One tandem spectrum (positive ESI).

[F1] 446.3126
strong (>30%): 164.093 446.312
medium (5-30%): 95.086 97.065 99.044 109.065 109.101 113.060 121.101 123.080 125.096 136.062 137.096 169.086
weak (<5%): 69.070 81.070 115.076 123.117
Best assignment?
By mass alone: 164.093 C7H10N5+, 136.062 C5H6N5+, 113.060 C6H9O2+, 109.101 C8H13+, 109.065 C7H9O+, 99.044 C5H7O2+, 97.065 C6H9O+, 95.086 C7H11+. Formula candidates: C24H40N5O3+ (100% of fragment height). Elutes at 536 s.

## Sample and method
Listed for the study as a whole: environmental samples, Synechococcus
Mass spectrometer: Q Exactive
Study design: An interlaboratory ring trial of non-targeted LC-MS/MS for dissolved organic matter. Seawater DOM extract was mixed with different proportions of Synechococcus algal extract and compared with an algae-only sample and a process blank with standards.
Method: positive mode, Q Exactive, MS2 DDA
Material: Synechococcus algae extract only
Study: DOM LCMS Interlab Ring Trial - Lab 2
Tags: Interlab DOM LCMS ring trial
